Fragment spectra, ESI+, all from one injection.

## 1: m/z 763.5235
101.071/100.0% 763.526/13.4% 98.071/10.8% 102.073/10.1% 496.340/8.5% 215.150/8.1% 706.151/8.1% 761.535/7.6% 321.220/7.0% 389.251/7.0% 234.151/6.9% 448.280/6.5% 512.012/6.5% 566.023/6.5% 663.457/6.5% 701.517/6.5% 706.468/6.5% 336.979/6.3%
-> By mass alone: 101.071 C4H9N2O+, 98.071 C4H8N3+. RT = 10.0 min

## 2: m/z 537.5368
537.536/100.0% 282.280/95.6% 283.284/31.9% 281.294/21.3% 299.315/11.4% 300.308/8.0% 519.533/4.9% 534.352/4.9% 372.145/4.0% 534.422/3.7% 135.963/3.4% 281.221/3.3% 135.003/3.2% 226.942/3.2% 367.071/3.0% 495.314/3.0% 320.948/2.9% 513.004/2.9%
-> Composition C34H69N2O2+; not identified further. This scan alone may not settle the call. RT = 10.3 min

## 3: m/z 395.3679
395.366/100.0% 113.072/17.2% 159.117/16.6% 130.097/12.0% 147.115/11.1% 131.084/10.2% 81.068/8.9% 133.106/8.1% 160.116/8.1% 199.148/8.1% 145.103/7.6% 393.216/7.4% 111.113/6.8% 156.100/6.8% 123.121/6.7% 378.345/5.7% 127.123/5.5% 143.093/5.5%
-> Composition C29H47+; not identified further. This scan alone may not settle the call. RT = 9.1 min

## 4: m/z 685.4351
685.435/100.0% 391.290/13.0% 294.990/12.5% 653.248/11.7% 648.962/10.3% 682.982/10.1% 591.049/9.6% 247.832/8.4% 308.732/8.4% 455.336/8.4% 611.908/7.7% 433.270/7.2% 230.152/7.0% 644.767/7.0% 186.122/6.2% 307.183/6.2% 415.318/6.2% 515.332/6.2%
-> Composition C42H63NaO4P+; not identified further. This ion alone may not settle the call. RT = 9.9 min

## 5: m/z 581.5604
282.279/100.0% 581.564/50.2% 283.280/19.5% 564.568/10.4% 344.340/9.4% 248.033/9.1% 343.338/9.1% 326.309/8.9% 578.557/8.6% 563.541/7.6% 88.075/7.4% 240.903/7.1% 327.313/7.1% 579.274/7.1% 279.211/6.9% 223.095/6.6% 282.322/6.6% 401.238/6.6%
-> Best ion formula, uncertain: C36H73N2O3+. RT = 10.0 min.
Peak formulas, by exact mass: m/z 581.564 precursor; m/z 282.279 C18H36NO+; m/z 88.075 C4H10NO+

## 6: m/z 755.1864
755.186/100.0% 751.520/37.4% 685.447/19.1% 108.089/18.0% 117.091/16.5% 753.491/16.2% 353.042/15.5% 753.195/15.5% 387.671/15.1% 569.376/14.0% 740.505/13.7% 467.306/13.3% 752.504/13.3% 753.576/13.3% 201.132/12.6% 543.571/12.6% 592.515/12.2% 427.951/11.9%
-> By mass alone: 117.091 C6H13O2+. RT = 10.1 min

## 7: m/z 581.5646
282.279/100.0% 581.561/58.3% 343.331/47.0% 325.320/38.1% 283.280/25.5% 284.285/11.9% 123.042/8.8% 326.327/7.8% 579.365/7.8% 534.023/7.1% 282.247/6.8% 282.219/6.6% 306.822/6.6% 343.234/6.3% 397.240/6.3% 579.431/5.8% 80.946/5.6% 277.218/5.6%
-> Best ion formula, uncertain: C36H73N2O3+. This scan alone may not settle the call. RT = 10.1 min.
Peak formulas, by exact mass: m/z 581.561 precursor; m/z 343.331 C20H43N2O2+; m/z 325.320 C20H41N2O+; m/z 282.279 C18H36NO+

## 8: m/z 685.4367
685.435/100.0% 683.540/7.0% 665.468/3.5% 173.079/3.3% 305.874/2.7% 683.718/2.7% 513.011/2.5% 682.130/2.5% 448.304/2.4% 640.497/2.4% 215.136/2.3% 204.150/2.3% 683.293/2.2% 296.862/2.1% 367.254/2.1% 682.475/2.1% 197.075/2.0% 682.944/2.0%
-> Best ion formula, uncertain: C42H63NaO4P+. This ion alone may not settle the call. RT = 10.0 min

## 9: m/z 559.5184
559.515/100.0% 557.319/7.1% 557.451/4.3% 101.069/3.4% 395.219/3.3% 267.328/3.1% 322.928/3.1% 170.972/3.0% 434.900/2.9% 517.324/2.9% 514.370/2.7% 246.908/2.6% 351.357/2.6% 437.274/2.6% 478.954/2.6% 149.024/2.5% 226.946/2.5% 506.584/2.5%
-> Best ion formula, uncertain: C34H68N2NaO2+. This ion alone may not settle the call. RT = 10.3 min

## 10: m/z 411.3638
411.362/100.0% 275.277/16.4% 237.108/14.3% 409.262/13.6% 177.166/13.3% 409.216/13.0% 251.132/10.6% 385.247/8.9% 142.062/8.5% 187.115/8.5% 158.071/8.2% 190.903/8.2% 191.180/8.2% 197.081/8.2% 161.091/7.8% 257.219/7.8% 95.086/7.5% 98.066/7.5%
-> Best ion formula, uncertain: C29H47O+. This scan alone may not settle the call. RT = 9.5 min

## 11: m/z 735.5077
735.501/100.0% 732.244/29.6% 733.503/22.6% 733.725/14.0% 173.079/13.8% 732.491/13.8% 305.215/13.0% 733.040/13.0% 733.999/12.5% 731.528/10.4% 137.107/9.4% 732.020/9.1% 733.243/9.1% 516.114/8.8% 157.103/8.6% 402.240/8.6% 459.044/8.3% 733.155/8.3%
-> Best ion formula, uncertain: C42H71O10+. This scan alone may not settle the call. RT = 9.8 min

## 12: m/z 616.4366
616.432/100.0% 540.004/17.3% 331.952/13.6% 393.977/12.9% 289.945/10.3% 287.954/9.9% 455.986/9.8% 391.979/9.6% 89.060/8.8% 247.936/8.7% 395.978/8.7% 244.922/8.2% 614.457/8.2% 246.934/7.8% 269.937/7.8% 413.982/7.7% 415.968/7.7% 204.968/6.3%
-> Not annotated. RT = 9.6 min

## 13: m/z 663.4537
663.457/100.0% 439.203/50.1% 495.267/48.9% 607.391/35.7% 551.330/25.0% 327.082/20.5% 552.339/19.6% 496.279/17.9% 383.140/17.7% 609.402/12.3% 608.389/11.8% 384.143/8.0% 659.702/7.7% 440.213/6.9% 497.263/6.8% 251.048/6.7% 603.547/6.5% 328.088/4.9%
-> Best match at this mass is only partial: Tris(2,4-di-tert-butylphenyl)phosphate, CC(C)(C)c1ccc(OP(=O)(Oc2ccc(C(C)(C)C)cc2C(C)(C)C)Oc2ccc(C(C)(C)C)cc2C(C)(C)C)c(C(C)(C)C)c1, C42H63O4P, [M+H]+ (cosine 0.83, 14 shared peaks). Precursor loses C4H8 to 607.391. RT = 10.0 min

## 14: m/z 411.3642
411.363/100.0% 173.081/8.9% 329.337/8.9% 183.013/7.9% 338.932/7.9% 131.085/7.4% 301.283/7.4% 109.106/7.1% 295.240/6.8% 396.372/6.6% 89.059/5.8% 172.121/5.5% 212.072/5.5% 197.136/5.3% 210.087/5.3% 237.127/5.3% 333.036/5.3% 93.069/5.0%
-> Best ion formula, uncertain: C29H47O+. This scan alone may not settle the call. RT = 9.5 min

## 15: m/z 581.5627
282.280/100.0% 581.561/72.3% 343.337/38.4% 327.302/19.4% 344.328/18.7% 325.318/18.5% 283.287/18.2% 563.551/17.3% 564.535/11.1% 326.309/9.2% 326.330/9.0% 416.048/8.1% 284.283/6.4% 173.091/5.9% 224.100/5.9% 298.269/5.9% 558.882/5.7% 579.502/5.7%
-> Best ion formula, uncertain: C36H73N2O3+. RT = 10.0 min.
Peak formulas, by exact mass: m/z 581.561 precursor; m/z 564.535 C36H70NO3+; m/z 563.551 C36H71N2O2+; m/z 282.280 C18H36NO+; m/z 173.091 C7H13N2O3+

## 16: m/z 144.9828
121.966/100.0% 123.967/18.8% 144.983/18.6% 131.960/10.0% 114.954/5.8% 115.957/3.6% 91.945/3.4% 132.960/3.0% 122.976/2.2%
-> Likely inorganic or metal-containing ion. RT = 10.4 min

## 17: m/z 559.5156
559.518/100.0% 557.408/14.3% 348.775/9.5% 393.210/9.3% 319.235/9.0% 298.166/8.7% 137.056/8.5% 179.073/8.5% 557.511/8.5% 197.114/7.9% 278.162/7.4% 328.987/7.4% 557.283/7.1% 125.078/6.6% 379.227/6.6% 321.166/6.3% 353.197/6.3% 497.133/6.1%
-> Composition C34H68N2NaO2+; not identified further. This ion alone may not settle the call. RT = 10.3 min

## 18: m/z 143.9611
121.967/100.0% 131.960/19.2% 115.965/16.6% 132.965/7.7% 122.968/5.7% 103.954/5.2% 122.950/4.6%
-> Likely inorganic or metal-containing ion. This scan alone may not settle the call. RT = 10.1 min
